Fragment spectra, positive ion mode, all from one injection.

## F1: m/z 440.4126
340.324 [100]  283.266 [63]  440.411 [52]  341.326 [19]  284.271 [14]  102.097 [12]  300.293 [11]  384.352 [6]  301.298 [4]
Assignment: The ion is C27H54NO3+. This scan alone may not settle the call. Eluted at 5.9 min.

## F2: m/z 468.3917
368.355 [100] [C23H46NO2+]  311.297 [40]  369.359 [38]  102.097 [15]  133.090 [12]  312.306 [11]  283.178 [10]  328.327 [8]  89.065 [7]  177.115 [5]  329.325 [4]  123.123 [4]
Assignment: Best ion formula, uncertain: C24H54NO7+. The call may need more than this one scan. Eluted at 6.3 min.

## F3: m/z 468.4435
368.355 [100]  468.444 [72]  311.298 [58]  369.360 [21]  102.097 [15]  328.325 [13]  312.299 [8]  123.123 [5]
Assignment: The ion is C29H58NO3+. This scan alone may not settle the call. Eluted at 6.4 min.

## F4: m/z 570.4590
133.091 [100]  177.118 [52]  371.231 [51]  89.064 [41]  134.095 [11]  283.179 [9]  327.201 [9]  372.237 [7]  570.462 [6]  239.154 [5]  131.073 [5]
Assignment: The ion is C29H64NO9+. This scan alone may not settle the call. Much of the strong signal is not assigned to this ion. Eluted at 6.6 min.

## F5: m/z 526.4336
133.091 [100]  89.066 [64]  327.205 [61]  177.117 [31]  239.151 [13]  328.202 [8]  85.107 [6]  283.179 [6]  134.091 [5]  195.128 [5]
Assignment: The ion is C27H60NO8+. This scan alone may not settle the call. Much of the strong signal is not assigned to this ion. Eluted at 6.6 min.

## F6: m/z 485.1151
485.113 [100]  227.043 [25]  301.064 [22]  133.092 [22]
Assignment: Best ion formula, uncertain: C23H21F3N2NaO3S+. Another ion of the same compound would help confirm this. Eluted at 6.7 min.

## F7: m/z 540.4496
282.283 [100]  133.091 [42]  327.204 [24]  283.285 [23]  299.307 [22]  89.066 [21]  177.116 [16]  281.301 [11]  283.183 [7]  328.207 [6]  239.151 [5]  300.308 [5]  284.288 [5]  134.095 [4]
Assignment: Best ion formula, uncertain: C28H62NO8+. Much of the strong signal is not assigned to this ion. Eluted at 6.9 min.

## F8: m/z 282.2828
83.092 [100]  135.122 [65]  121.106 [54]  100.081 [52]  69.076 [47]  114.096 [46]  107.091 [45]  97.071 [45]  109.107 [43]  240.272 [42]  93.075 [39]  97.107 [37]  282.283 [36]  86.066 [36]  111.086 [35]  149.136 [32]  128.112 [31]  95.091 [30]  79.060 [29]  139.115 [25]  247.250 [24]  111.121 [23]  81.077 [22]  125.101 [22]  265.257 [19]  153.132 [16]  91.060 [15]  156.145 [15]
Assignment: Best ion formula, uncertain: C18H36NO+. This scan alone may not settle the call. Much of the strong signal is not assigned to this ion. Eluted at 7.0 min.

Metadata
Species: Staphylococcus aureus
MS platform: maXis
Preparation in this study: Untargeted reversed-phase C18 HRLC-MS/MS on a maXis instrument.
Medium: CA-MHB
Method: RP-C18 untargeted HRLC-MS/MS, maXis
Data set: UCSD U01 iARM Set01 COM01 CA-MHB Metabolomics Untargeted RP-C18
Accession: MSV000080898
